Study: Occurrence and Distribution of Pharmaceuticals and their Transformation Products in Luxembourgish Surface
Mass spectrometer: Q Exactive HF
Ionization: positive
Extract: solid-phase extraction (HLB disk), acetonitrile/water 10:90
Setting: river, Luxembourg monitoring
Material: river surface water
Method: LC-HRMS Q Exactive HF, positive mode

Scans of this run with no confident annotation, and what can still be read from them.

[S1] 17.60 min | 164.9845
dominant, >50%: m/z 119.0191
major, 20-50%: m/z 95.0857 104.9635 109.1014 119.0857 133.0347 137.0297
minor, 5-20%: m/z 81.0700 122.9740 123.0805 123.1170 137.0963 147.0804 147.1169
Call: Losses from the precursor: C2H2O to 122.9740, C2H4O2 to 104.9635. Formula: undetermined. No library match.

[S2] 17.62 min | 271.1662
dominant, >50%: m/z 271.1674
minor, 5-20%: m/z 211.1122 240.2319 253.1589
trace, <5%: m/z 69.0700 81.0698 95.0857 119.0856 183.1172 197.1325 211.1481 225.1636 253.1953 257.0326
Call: Ion formula C16H24NaO2+; adduct and structure open. Another ion of the same compound would help confirm this.
Peak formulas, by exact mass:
  69.0700 = C5H9+
  81.0698 = C6H9+ (C10H15NaO2 lost)
  95.0857 = C7H11+ (C9H13NaO2 lost)
  119.0856 = C9H11+ (C7H13NaO2 lost)
  183.1172 = C14H15+ (C2H9NaO2 lost)
  197.1325 = C15H17+ (CH7NaO2 lost)
  211.1481 = C16H19+ (H5NaO2 lost)
  271.1674 = C16H24NaO2+ (precursor)

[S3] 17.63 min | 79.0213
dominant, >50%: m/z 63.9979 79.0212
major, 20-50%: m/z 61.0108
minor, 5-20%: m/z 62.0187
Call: Best structure, with high confidence: Dimethyl sulfoxide, C[S+](C)[O-] (C2H6OS, [M+H]+).
Candidates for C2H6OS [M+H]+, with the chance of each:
  Dimethyl sulfoxide, C[S+](C)[O-] (0.90)
  not listed (0.10)
Peak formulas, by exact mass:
  61.0108 = C2H5S+ (H2O lost)
  79.0212 = C2H7OS+ (precursor)

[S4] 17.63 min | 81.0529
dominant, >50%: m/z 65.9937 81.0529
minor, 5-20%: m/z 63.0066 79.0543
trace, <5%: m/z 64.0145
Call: Best ion formula, uncertain: C5H6N+. What was isolated is the M+1 isotope of that ion.

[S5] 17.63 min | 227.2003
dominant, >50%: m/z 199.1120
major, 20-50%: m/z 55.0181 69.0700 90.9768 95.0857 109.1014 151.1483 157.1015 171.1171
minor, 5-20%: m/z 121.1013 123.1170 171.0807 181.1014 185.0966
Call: Ion formula C14H27O2+; adduct and structure open. A better scan would help confirm this.

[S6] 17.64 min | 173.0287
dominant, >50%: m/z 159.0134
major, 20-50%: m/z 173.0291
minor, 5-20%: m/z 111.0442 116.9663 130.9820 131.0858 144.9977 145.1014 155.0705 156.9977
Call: Formula: undetermined. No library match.

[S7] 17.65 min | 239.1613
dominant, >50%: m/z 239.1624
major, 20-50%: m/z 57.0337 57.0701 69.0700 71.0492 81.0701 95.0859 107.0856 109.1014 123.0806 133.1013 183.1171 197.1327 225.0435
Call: Best ion formula, uncertain: C12H24NaO3+. The call may need more than this one scan.
Peak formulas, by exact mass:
  57.0337 = C3H5O+ (C9H19NaO2 lost)
  57.0701 = C4H9+ (C8H15NaO3 lost)
  69.0700 = C5H9+ (C7H15NaO3 lost)
  71.0492 = C4H7O+ (C8H17NaO2 lost)
  81.0701 = C6H9+ (C6H15NaO3 lost)
  95.0859 = C7H11+ (C5H13NaO3 lost)
  107.0856 = C8H11+ (C4H13NaO3 lost)
  109.1014 = C8H13+ (C4H11NaO3 lost)
  123.0806 = C8H11O+ (C4H13NaO2 lost)
  133.1013 = C10H13+ (C2H11NaO3 lost)
  239.1624 = C12H24NaO3+ (precursor)

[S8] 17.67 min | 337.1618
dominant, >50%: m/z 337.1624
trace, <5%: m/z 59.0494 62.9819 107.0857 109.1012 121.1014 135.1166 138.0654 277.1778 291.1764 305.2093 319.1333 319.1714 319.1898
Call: Best ion formula, uncertain: C16H26NaO6+. The call may need more than this one scan.
Peak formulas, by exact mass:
  59.0494 = C3H7O+
  107.0857 = C8H11+
  109.1012 = C8H13+
  121.1014 = C9H13+
  135.1166 = C10H15+
  337.1624 = C16H26NaO6+ (precursor)

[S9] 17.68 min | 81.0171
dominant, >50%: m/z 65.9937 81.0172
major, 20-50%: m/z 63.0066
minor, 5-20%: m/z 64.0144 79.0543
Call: Losses from the precursor: H2O to 63.0066. Formula: undetermined. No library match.

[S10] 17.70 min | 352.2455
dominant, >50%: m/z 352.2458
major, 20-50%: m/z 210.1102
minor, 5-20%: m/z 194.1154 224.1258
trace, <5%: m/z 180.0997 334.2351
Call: Tentative formulas, best first: C18H35NNaO4+ (100% of fragment height). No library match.

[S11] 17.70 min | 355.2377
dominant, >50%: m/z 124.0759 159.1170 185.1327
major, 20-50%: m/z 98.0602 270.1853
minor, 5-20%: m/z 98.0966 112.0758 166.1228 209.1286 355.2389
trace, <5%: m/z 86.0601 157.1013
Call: Best ion formula, uncertain: C22H31N2O2+.
Peak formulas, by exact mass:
  86.0601 = C4H8NO+
  98.0602 = C5H8NO+
  98.0966 = C6H12N+
  112.0758 = C6H10NO+
  124.0759 = C7H10NO+
  157.1013 = C12H13+ (C10H18N2O2 lost)
  159.1170 = C12H15+ (C10H16N2O2 lost)
  166.1228 = C10H16NO+ (C12H15NO lost)
  185.1327 = C14H17+ (C8H14N2O2 lost)
  209.1286 = C11H17N2O2+ (C11H14 lost)
  270.1853 = C18H24NO+ (C4H7NO lost)
  355.2389 = C22H31N2O2+ (precursor)

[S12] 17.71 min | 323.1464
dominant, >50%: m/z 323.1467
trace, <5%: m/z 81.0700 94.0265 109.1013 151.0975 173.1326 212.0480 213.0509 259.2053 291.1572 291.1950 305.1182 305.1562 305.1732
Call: Likely formula C15H24O6 ([M+Na]+, ion C15H24NaO6+). A better scan would help confirm this.
Peak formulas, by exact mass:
  81.0700 = C6H9+
  109.1013 = C8H13+
  151.0975 = C6H15O4+ (C9H9NaO2 lost)
  173.1326 = C13H17+ (C2H7NaO6 lost)
  323.1467 = C15H24NaO6+ (precursor)

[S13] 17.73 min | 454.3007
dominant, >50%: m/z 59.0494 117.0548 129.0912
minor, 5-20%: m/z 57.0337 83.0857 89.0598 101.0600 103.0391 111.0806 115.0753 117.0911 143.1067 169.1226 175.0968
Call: Likely formula C21H40O9 ([M+NH4]+, ion C21H44NO9+).
Peak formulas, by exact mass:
  57.0337 = C3H5O+
  59.0494 = C3H7O+
  83.0857 = C6H11+
  89.0598 = C4H9O2+
  101.0600 = C5H9O2+
  103.0391 = C4H7O3+
  111.0806 = C7H11O+
  115.0753 = C6H11O2+
  117.0548 = C5H9O3+
  117.0911 = C6H13O2+
  129.0912 = C7H13O2+
  143.1067 = C8H15O2+
  169.1226 = C10H17O2+
  175.0968 = C8H15O4+

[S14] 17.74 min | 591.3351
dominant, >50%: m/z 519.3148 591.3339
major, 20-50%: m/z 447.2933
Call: Best ion formula, uncertain: C27H52NaO12+.

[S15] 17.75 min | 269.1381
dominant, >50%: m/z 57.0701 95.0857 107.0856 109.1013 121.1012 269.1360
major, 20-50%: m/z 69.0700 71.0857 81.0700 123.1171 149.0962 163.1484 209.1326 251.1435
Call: Best ion formula, uncertain: C12H22NaO5+. The call may need more than this one scan.
Peak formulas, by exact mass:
  57.0701 = C4H9+
  69.0700 = C5H9+
  71.0857 = C5H11+ (C7H11NaO5 lost)
  81.0700 = C6H9+ (C6H13NaO5 lost)
  95.0857 = C7H11+ (C5H11NaO5 lost)
  107.0856 = C8H11+ (C4H11NaO5 lost)
  109.1013 = C8H13+ (C4H9NaO5 lost)
  121.1012 = C9H13+ (C3H9NaO5 lost)
  123.1171 = C9H15+ (C3H7NaO5 lost)
  149.0962 = C10H13O+ (C2H9NaO4 lost)
  269.1360 = C12H22NaO5+ (precursor)

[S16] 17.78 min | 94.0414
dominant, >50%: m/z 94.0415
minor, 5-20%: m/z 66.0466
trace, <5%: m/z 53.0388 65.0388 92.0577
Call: Losses from the precursor: CO to 66.0466. Small ions: 65.0388 C5H5+, 53.0388 C4H5+. Formula: undetermined. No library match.

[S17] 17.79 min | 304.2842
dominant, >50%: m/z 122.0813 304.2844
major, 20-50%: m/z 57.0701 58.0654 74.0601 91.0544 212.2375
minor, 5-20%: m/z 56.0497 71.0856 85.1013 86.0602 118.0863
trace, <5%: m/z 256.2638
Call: [M+H]+ of C17H37NO3; a weak lead is N,N-bis(2-hydroxyethyl)tridecan-1-amine oxide, CCCCCCCCCCCCC[N+]([O-])(CCO)CCO or something close to it.
Candidates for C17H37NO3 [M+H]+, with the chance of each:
  N,N-bis(2-hydroxyethyl)tridecan-1-amine oxide, CCCCCCCCCCCCC[N+]([O-])(CCO)CCO (0.50)
  CCCCCCCCCCCC(C)[N+]([O-])(CCO)CCO (in silico) (0.03)
  not listed (0.47)
Peak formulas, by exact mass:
  56.0497 = C3H6N+
  57.0701 = C4H9+
  58.0654 = C3H8N+
  71.0856 = C5H11+
  74.0601 = C3H8NO+
  85.1013 = C6H13+
  86.0602 = C4H8NO+
  91.0544 = C7H7+
  118.0863 = C5H12NO2+ (C12H26O lost)
  122.0813 = C4H12NO3+ (C13H26 lost)
  212.2375 = C14H30N+ (C3H8O3 lost)
  256.2638 = C16H34NO+ (CH4O2 lost)
  304.2844 = C17H38NO3+ (precursor)

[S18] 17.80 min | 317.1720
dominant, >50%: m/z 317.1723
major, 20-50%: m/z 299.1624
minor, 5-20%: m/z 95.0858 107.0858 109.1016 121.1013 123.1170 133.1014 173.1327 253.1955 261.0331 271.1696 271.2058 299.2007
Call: Best ion formula, uncertain: C17H26NaO4+.
Peak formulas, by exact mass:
  95.0858 = C7H11+
  107.0858 = C8H11+
  109.1016 = C8H13+
  121.1013 = C9H13+ (C8H13NaO4 lost)
  123.1170 = C9H15+ (C8H11NaO4 lost)
  133.1014 = C10H13+ (C7H13NaO4 lost)
  173.1327 = C13H17+ (C4H9NaO4 lost)
  299.1624 = C17H24NaO3+ (H2O lost)
  317.1723 = C17H26NaO4+ (precursor)

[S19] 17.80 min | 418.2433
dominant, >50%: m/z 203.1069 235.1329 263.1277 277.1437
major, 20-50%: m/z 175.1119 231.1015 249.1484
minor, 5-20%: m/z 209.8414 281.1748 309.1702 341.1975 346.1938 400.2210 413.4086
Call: Best ion formula, uncertain: C20H36NO8+. The call may need more than this one scan. Some main peaks are unassigned, so the spectrum may be mixed.

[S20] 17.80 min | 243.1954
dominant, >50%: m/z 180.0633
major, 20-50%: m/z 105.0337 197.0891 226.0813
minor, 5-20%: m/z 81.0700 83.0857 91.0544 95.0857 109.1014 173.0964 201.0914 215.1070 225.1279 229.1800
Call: Small ions: 109.1014 C8H13+, 95.0857 C7H11+, 83.0857 C6H11+, 81.0700 C6H9+. Formula: undetermined. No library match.

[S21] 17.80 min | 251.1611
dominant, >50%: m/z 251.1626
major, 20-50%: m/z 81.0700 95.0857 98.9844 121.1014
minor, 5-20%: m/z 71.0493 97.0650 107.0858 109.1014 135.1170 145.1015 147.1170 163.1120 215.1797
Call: Small ions: 109.1014 C8H13+, 95.0857 C7H11+, 81.0700 C6H9+. Formula: undetermined. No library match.

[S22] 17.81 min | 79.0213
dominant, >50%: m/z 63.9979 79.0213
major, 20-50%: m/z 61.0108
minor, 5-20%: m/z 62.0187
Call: Best structure, with high confidence: Dimethyl sulfoxide, C[S+](C)[O-] (C2H6OS, [M+H]+).
Candidates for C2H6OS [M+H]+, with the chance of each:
  Dimethyl sulfoxide, C[S+](C)[O-] (0.90)
  not listed (0.10)
Peak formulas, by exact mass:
  61.0108 = C2H5S+ (H2O lost)
  79.0213 = C2H7OS+ (precursor)

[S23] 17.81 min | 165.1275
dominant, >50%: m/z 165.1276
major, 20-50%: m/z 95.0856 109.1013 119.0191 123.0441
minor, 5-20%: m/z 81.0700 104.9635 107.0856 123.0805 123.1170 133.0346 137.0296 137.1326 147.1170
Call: Ion formula C11H17O+; adduct and structure open.
Peak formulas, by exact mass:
  81.0700 = C6H9+ (C5H8O lost)
  95.0856 = C7H11+ (C4H6O lost)
  107.0856 = C8H11+ (C3H6O lost)
  109.1013 = C8H13+ (C3H4O lost)
  123.0805 = C8H11O+ (C3H6 lost)
  123.1170 = C9H15+ (C2H2O lost)
  137.1326 = C10H17+ (CO lost)
  147.1170 = C11H15+ (H2O lost)
  165.1276 = C11H17O+ (precursor)

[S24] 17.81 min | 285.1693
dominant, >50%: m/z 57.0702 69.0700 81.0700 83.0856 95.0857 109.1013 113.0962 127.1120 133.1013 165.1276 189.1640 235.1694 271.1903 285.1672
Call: Best ion formula, uncertain: C15H25O5+.
Peak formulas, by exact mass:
  57.0702 = C4H9+
  69.0700 = C5H9+
  81.0700 = C6H9+
  83.0856 = C6H11+
  95.0857 = C7H11+ (C8H14O5 lost)
  109.1013 = C8H13+ (C7H12O5 lost)
  113.0962 = C7H13O+ (C8H12O4 lost)
  127.1120 = C8H15O+ (C7H10O4 lost)
  133.1013 = C10H13+ (C5H12O5 lost)
  165.1276 = C11H17O+ (C4H8O4 lost)
  189.1640 = C14H21+ (CH4O5 lost)
  285.1672 = C15H25O5+ (precursor)

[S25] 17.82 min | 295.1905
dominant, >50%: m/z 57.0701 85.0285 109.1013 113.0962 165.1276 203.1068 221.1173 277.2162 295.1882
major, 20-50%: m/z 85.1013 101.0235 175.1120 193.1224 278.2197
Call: Small ions: 109.1013 C8H13+, 101.0235 C4H5O3+, 85.1013 C6H13+, 85.0285 C4H5O2+, 57.0701 C4H9+. Formula: undetermined. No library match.

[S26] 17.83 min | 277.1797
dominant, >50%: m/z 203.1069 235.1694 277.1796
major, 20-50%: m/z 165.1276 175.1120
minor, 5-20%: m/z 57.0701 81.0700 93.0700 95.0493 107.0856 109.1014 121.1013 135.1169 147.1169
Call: Likely formula C17H24O3 ([M+H]+, ion C17H25O3+).
Peak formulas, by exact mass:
  57.0701 = C4H9+
  81.0700 = C6H9+ (C11H16O3 lost)
  93.0700 = C7H9+ (C10H16O3 lost)
  95.0493 = C6H7O+ (C11H18O2 lost)
  107.0856 = C8H11+ (C9H14O3 lost)
  109.1014 = C8H13+ (C9H12O3 lost)
  121.1013 = C9H13+ (C8H12O3 lost)
  135.1169 = C10H15+ (C7H10O3 lost)
  147.1169 = C11H15+ (C6H10O3 lost)
  165.1276 = C11H17O+ (C6H8O2 lost)
  175.1120 = C12H15O+ (C5H10O2 lost)
  203.1069 = C13H15O2+ (C4H10O lost)
  235.1694 = C15H23O2+ (C2H2O lost)
  277.1796 = C17H25O3+ (precursor)

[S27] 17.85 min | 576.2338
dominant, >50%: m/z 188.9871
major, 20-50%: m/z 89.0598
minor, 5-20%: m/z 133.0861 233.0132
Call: Small ions: 89.0598 C4H9O2+. Tentative formulas, best first: C22H44NO12P2+ (96% of fragment height). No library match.

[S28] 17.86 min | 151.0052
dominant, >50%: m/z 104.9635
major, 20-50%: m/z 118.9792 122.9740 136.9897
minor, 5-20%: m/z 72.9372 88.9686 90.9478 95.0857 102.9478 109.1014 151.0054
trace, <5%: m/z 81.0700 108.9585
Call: Reads as inorganic or metal-containing ion.

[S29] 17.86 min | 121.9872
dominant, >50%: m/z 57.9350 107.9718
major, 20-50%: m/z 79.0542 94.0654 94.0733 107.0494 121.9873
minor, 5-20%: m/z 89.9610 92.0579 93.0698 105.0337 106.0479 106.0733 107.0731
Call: Reads as inorganic or metal-containing ion. A better scan would help confirm this.
